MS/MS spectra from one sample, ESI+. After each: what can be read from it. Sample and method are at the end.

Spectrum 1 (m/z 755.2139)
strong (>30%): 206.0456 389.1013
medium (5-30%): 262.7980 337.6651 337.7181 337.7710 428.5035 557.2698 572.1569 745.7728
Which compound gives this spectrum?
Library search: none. Tentative formulas, best first: C32H39N2O19+, score 0.25. RT = 1.9 min

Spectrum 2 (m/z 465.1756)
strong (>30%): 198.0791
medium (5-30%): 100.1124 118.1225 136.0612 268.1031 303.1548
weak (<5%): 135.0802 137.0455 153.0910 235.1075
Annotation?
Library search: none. No formula scored well. Small ions: 118.1225 C6H16NO+, 100.1124 C6H14N+. RT = 1.9 min

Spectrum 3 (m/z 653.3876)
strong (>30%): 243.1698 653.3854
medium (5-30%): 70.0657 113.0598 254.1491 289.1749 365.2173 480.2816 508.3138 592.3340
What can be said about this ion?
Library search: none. No formula scored well. Small ions: 70.0657 C4H8N+. RT = 1.9 min

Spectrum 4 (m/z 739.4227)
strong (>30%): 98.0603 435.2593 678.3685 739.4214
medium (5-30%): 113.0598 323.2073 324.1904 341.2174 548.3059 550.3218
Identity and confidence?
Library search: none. Tentative formulas, best first: C34H63N2O15+, score 0.22. Small ions: 98.0603 C5H8NO+. RT = 1.9 min

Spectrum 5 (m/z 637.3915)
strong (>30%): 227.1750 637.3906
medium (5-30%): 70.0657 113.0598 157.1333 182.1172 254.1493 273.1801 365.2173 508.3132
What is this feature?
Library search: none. Tentative formulas, best first: C30H57N2O12+, score 0.60. Top candidate: [M+H]+ of C30H56N2O12. If C30H57N2O12+: fragments: 508.3132 C24H46NO10+, 365.2173 C17H33O8+, 227.1750 C12H23N2O2+, 182.1172 C10H16NO2+, 157.1333 C8H17N2O+, 113.0598 C6H9O2+, 70.0657 C4H8N+. RT = 1.9 min

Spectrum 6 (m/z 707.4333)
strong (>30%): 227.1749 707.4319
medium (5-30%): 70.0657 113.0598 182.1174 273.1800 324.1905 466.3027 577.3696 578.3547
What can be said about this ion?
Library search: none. No formula scored well. Small ions: 70.0657 C4H8N+. RT = 1.9 min

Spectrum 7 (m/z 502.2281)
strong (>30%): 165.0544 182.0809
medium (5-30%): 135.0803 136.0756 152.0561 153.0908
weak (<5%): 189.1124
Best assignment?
Ion formula C23H36NO11+; adduct and structure open. Class: Organooxygen compounds. A better scan would help confirm this. RT = 1.9 min.
Peak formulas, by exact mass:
- 182.0809 C9H12NO3+
- 165.0544 C9H9O3+
- 153.0908 C9H13O2+
- 152.0561 C4H10NO5+
- 136.0756 C8H10NO+
- 135.0803 C9H11O+

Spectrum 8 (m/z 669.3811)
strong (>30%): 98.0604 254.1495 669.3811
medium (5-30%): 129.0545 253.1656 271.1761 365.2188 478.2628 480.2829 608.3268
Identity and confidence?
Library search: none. No formula scored well. Small ions: 98.0604 C5H8NO+. RT = 1.9 min

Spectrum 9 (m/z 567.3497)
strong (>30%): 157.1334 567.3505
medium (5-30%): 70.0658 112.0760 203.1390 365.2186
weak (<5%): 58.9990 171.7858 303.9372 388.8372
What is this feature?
Ion formula probably C27H47N6O7+. RT = 1.9 min.
Peak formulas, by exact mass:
- 567.3505 C27H47N6O7+ precursor
- 365.2186 C18H29N4O4+
- 203.1390 C9H19N2O3+
- 157.1334 C8H17N2O+
- 112.0760 C6H10NO+
- 70.0658 C4H8N+

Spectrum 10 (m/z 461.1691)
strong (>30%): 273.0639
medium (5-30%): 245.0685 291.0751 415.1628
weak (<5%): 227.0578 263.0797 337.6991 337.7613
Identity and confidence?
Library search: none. Tentative formulas, best first: C24H26N2NaO6+, score 0.14; C19H30N2O9P+, score 0.13. RT = 2.0 min

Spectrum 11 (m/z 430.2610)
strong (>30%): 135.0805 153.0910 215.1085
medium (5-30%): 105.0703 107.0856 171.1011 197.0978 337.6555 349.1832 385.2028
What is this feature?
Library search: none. No formula scored well. Mass differences fit C2H7N to 385.2028. Small ions: 107.0856 C8H11+, 105.0703 C8H9+. RT = 2.0 min

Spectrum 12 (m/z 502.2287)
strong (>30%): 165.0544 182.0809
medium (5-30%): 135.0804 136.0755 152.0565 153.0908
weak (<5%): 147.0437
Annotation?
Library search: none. Tentative formulas, best first: C23H36NO11+, score 0.89. Top candidate: [M+NH4]+ of C23H32O11. If C23H36NO11+: fragment formulas: 182.0809 C9H12NO3+, 165.0544 C9H9O3+, 153.0908 C9H13O2+, 152.0565 C4H10NO5+, 135.0804 C9H11O+. RT = 2.3 min

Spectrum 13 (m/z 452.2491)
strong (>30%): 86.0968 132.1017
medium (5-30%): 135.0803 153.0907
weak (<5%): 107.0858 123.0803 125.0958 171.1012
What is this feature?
Ion formula probably C20H38NO10+. Another ion of the same compound would help confirm this. RT = 2.3 min.
Peak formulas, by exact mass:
- 153.0907 C9H13O2+
- 135.0803 C9H11O+
- 132.1017 C6H14NO2+
- 86.0968 C5H12N+

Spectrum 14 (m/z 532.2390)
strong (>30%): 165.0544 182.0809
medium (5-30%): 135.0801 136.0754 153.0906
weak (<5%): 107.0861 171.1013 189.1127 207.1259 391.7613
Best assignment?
Ion formula probably C24H38NO12+. Another ion of the same compound would help confirm this. RT = 2.3 min.
Peak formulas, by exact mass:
- 182.0809 C9H12NO3+
- 165.0544 C9H9O3+
- 153.0906 C9H13O2+
- 136.0754 C8H10NO+
- 135.0801 C9H11O+

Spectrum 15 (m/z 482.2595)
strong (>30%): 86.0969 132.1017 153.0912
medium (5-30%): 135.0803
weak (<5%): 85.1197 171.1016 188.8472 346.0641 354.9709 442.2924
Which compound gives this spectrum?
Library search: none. Tentative formulas, best first: C21H40NO11+, score 0.80. If C21H40NO11+: main product ions: 171.1016 C9H15O3+, 153.0912 C9H13O2+, 135.0803 C9H11O+. RT = 2.3 min

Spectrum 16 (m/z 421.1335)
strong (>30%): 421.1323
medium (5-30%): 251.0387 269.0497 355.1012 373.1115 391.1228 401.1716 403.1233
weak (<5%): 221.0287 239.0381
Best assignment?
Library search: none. No formula scored well. Mass differences fit H2O to 403.1233, CH2O to 391.1228. RT = 2.3 min

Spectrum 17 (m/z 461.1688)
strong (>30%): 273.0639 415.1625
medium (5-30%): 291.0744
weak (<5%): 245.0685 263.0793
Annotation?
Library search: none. Tentative formulas, best first: C24H26N2NaO6+, score 0.19; C19H30N2O9P+, score 0.17. RT = 2.3 min

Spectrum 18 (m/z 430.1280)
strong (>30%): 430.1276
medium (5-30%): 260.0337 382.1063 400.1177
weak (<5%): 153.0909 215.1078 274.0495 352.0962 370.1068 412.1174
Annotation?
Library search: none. Tentative formulas, best first: C17H24N3O8S+, score 0.55. Top candidate: [M+H]+ of C17H23N3O8S. If C17H24N3O8S+: fragments: 412.1174 C17H22N3O7S+, 400.1177 C16H22N3O7S+, 382.1063 C16H20N3O6S+, 370.1068 C15H20N3O6S+, 352.0962 C15H18N3O5S+, 274.0495 C9H12N3O5S+, 260.0337 C8H10N3O5S+, 215.1078 C14H15O2+, 153.0909 C9H13O2+. Mass differences fit H2O to 412.1174, CH2O to 400.1177, C2H4O2 to 370.1068. RT = 2.3 min

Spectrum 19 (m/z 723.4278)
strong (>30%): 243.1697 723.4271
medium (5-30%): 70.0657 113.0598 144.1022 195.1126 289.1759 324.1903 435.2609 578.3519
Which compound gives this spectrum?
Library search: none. No formula scored well. Small ions: 70.0657 C4H8N+. RT = 3.3 min

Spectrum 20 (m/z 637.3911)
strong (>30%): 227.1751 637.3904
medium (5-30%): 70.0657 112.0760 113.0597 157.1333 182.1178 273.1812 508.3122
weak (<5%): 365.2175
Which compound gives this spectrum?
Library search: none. No formula scored well. Small ions: 112.0760 C6H10NO+, 70.0657 C4H8N+. RT = 3.4 min

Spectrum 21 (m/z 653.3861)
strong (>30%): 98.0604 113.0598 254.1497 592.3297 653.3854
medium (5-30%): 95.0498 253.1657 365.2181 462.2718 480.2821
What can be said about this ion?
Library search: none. No formula scored well. Small ions: 98.0604 C5H8NO+, 95.0498 C6H7O+. RT = 3.5 min

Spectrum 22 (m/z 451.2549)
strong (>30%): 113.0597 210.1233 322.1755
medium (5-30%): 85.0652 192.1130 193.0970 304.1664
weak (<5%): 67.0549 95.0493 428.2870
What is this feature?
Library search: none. Tentative formulas, best first: C22H35N4O6+, score 0.21. Small ions: 85.0652 C5H9O+. RT = 3.7 min

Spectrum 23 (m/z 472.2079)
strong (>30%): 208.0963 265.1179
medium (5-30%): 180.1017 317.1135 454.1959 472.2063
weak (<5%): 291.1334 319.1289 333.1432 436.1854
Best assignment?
Ion formula probably C24H30N3O7+. A better scan would help confirm this. RT = 3.9 min.
Peak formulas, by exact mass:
- 472.2063 C24H30N3O7+ precursor
- 317.1135 C16H17N2O5+
- 265.1179 C13H17N2O4+
- 180.1017 C10H14NO2+

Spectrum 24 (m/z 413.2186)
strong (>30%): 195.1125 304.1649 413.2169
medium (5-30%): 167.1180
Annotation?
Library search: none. Tentative formulas, best first: C22H29N4O4+, score 0.58. Top candidate: [M+H]+ of C22H28N4O4. If C22H29N4O4+: fragment formulas: 304.1649 C16H22N3O3+, 195.1125 C10H15N2O2+, 167.1180 C9H15N2O+. RT = 4.4 min

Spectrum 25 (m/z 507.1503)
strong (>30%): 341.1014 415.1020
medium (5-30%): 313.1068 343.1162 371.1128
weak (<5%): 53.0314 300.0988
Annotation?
Ion formula probably C24H27O12+. RT = 4.8 min.
Peak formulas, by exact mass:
- 415.1020 C21H19O9+ (C3H8O3 lost)
- 371.1128 C20H19O7+
- 341.1014 C19H17O6+
- 313.1068 C18H17O5+

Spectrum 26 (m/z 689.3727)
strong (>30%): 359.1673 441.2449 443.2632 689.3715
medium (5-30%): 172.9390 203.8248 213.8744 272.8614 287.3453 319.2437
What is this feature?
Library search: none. Tentative formulas, best first: C38H57O9S+, score 0.35. RT = 4.9 min

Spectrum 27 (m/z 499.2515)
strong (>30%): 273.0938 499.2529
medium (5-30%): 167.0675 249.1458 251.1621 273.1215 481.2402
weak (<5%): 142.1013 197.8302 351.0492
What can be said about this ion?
Ion formula C23H40NaO10+; adduct and structure open. A better scan would help confirm this. RT = 4.9 min

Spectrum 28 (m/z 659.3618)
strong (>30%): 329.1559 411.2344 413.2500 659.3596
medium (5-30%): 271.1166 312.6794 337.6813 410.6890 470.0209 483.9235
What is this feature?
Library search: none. Tentative formulas, best first: C37H55O8S+, score 0.09. RT = 5.0 min

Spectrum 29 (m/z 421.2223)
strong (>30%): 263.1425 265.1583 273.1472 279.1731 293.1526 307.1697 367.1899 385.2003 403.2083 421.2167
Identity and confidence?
C23H33O7+; most likely C23H32O7 as [M+H]+. No structure assigned. RT = 5.4 min

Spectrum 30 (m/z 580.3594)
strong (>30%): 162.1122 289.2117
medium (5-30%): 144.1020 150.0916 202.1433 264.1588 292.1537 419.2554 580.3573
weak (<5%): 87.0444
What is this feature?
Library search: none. Tentative formulas, best first: C30H50N3O8+, score 0.23. RT = 5.5 min

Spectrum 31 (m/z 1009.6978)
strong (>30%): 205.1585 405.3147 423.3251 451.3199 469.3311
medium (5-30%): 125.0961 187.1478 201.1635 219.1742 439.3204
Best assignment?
[2M+H]+ of C30H48O6; a weak lead is Arjungenin, CC1(C)CCC2(C(=O)O)CCC3(C)C(=CCC4C5(C)CC(O)C(O)C(C)(CO)C5CCC43C)C2C1O or something close to it. Another ion of the same compound would help confirm this. RT = 5.7 min.
Peak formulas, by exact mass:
- 469.3311 C30H45O4+
- 451.3199 C30H43O3+
- 439.3204 C29H43O3+
- 423.3251 C29H43O2+
- 405.3147 C29H41O+
- 219.1742 C15H23O+
- 205.1585 C14H21O+
- 201.1635 C15H21+
- 187.1478 C14H19+
- 125.0961 C8H13O+

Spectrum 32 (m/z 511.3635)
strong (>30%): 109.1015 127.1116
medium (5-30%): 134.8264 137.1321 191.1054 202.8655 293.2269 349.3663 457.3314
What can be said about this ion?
Ion formula probably C29H51O7+. RT = 6.0 min.
Peak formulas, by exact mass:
- 457.3314 C29H45O4+ (3 H2O lost)
- 137.1321 C10H17+
- 127.1116 C8H15O+
- 109.1015 C8H13+

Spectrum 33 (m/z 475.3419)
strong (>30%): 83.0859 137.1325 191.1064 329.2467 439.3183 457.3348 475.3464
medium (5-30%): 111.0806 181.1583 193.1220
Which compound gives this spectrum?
Ion formula probably C29H47O5+. A better scan would help confirm this. RT = 6.1 min.
Peak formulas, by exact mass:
- 475.3464 C29H47O5+ precursor
- 457.3348 C29H45O4+ (H2O lost)
- 193.1220 C12H17O2+
- 191.1064 C12H15O2+
- 181.1583 C12H21O+
- 137.1325 C10H17+
- 111.0806 C7H11O+
- 83.0859 C6H11+

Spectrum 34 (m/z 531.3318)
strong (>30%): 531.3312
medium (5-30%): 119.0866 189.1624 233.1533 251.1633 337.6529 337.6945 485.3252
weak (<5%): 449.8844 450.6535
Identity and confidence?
Ion formula probably C31H47O7+. RT = 6.2 min

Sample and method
Sample origin: Aucuba japonica
MS platform: Orbitrap Fusion
Setting: botanical garden, adult live plants
Material: stem
Data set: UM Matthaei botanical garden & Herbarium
Keywords: Plant peptides
Accession: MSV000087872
